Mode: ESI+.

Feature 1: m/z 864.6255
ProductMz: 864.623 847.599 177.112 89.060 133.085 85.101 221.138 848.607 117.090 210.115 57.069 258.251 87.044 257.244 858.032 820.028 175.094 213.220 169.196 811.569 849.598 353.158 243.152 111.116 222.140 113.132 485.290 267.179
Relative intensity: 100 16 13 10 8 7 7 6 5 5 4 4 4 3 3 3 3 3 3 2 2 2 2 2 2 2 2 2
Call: Likely CCCCCCCCCCCCOCCOCCOCCOCCOCCOCCOCCOCCOCCOCCOCCOCCOCCOCCOCCO or a close isomer (C42H86O16, [M+NH4]+). Confidence 0.73. RT 6.6 min.
Assigned peaks: 57.069 = C4H9+; 85.101 = C6H13+; 87.044 = C4H7O2+; 89.060 = C4H9O2+; 111.116 = C8H15+; 113.132 = C8H17+; 169.196 = C12H25+; 267.179 = C12H27O6+; 353.158 = C18H25O7+; 847.599 = C42H87O16+; 864.623 = precursor
Chance of each structure for C42H86O16 [M+NH4]+: CCCCCCCCCCCCOCCOCCOCCOCCOCCOCCOCCOCCOCCOCCOCCOCCOCCOCCOCCO 0.73; other 0.27

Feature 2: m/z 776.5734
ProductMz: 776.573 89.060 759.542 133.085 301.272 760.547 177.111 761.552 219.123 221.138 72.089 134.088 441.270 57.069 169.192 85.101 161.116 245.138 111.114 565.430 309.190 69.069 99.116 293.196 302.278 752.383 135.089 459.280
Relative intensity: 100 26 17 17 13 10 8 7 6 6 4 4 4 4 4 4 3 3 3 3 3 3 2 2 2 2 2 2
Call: [M+NH4]+ of C38H78O14; a weak lead is CCCCCCCCCCCCOCCOCCOCCOCCOCCOCCOCCOCCOCCOCCOCCOCCOCCO or something close to it. A better scan would help confirm this. Confidence 0.66. RT 8.8 min.
Assigned peaks: 57.069 = C4H9+; 85.101 = C6H13+; 89.060 = C4H9O2+; 219.123 = C10H19O5+; 245.138 = C12H21O5+; 293.196 = C14H29O6+; 309.190 = C14H29O7+; 459.280 = C20H43O11+; 759.542 = C38H79O14+; 776.573 = precursor
Chance of each structure for C38H78O14 [M+NH4]+: CCCCCCCCCCCCOCCOCCOCCOCCOCCOCCOCCOCCOCCOCCOCCOCCOCCO 0.66; other 0.34

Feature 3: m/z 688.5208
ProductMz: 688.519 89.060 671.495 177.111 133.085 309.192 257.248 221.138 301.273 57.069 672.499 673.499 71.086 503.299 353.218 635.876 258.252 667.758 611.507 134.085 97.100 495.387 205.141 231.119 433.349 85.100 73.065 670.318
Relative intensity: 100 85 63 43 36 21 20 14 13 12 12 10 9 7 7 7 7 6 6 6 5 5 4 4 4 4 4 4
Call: [M+NH4]+ of C34H70O12; a weak lead is CCCCCCCCCCCCOCCOCCOCCOCCOCCOCCOCCOCCOCCOCCOCCO or something close to it. Confidence 0.51. RT 7.4 min.
Assigned peaks: 57.069 = C4H9+; 71.086 = C5H11+; 73.065 = C4H9O+; 85.100 = C6H13+; 89.060 = C4H9O2+; 97.100 = C7H13+; 309.192 = C14H29O7+; 353.218 = C16H33O8+; 495.387 = C26H55O8+; 671.495 = C34H71O12+; 688.519 = precursor
Chance of each structure for C34H70O12 [M+NH4]+: CCCCCCCCCCCCOCCOCCOCCOCCOCCOCCOCCOCCOCCOCCOCCO 0.28; other 0.72

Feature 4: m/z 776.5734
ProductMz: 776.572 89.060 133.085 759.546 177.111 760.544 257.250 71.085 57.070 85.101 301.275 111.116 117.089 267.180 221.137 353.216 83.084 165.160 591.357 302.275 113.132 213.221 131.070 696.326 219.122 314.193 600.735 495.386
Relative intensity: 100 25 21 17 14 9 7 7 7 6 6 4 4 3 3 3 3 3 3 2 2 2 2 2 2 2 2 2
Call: Ion formula probably C38H82NO14+. Confidence 0.88. RT 7.5 min.
Assigned peaks: 57.070 = C4H9+; 71.085 = C5H11+; 85.101 = C6H13+; 89.060 = C4H9O2+; 113.132 = C8H17+; 131.070 = C6H11O3+; 213.221 = C14H29O+; 219.122 = C10H19O5+; 267.180 = C12H27O6+; 353.216 = C16H33O8+; 495.386 = C26H55O8+; 591.357 = C26H55O14+; 759.546 = C38H79O14+; 760.544 = C37H78NO14+; 776.572 = precursor

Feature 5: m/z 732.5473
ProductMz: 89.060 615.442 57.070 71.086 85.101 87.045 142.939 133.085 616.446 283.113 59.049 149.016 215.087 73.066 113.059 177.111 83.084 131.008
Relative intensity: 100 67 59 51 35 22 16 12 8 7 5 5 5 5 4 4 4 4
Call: [M+NH4]+ of C36H74O13; a weak lead is CCCCCCCCCCCCOCCOCCOCCOCCOCCOCCOCCOCCOCCOCCOCCOCCO or something close to it. Confidence 0.52. RT 8.2 min.
Assigned peaks: 57.070 = C4H9+; 59.049 = C3H7O+; 71.086 = C5H11+; 73.066 = C4H9O+; 85.101 = C6H13+; 87.045 = C4H7O2+; 89.060 = C4H9O2+; 113.059 = C6H9O2+
Chance of each structure for C36H74O13 [M+NH4]+: CCCCCCCCCCCCOCCOCCOCCOCCOCCOCCOCCOCCOCCOCCOCCOCCO 0.21; other 0.79

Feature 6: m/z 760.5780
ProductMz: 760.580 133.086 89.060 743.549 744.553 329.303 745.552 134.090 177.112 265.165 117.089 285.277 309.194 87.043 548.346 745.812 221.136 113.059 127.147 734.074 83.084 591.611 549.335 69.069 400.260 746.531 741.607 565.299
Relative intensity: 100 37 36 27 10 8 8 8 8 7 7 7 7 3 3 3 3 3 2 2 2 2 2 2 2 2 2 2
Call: Likely formula C38H78O13 ([M+NH4]+, ion C38H82NO13+). Confidence 0.89. RT 6.7 min.
Assigned peaks: 89.060 = C4H9O2+; 113.059 = C6H9O2+; 127.147 = C9H19+; 265.165 = C12H25O6+; 285.277 = C18H37O2+; 309.194 = C17H27NO4+•; 743.549 = C38H79O13+; 760.580 = precursor
Chance of each structure for C38H78O13 [M+NH4]+: CCCCCCCCCCCCCCOCCOCCOCCOCCOCCOCCOCCOCCOCCOCCOCCOCCO 0.29; other 0.71

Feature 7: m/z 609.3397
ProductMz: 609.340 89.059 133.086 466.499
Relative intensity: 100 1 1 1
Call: Tentatively Cc1cc(CCC(=O)OCCOCCOCCOC(=O)CCc2cc(C)c(O)c(C(C)(C)C)c2)cc(C(C)(C)C)c1O (C34H50O8, [M+Na]+). Likely class: Benzene and substituted derivatives. This ion alone may not settle the call. Confidence 0.69. RT 8.7 min.

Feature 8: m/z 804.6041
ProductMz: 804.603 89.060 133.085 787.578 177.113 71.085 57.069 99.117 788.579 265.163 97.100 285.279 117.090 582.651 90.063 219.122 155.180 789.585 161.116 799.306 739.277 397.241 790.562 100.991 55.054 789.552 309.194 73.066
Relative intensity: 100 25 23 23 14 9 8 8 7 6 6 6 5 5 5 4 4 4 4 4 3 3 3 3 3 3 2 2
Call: [M+NH4]+ of C40H82O14; a weak lead is CCCCCCCCCCCCCCOCCOCCOCCOCCOCCOCCOCCOCCOCCOCCOCCOCCOCCO or something close to it. Confidence 0.54. RT 6.7 min.
Assigned peaks: 55.054 = C4H7+; 57.069 = C4H9+; 71.085 = C5H11+; 89.060 = C4H9O2+; 99.117 = C7H15+; 117.090 = C6H13O2+; 155.180 = C11H23+; 219.122 = C10H19O5+; 265.163 = C12H25O6+; 285.279 = C18H37O2+; 397.241 = C18H37O9+; 787.578 = C40H83O14+; 804.603 = precursor
Chance of each structure for C40H82O14 [M+NH4]+: CCCCCCCCCCCCCCOCCOCCOCCOCCOCCOCCOCCOCCOCCOCCOCCOCCOCCO 0.54; other 0.46

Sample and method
Mass spectrometer: 6545 Q-TOF LC/MS
Run type: blank
Method: Agilent 6545 Q-TOF LC/MS
Data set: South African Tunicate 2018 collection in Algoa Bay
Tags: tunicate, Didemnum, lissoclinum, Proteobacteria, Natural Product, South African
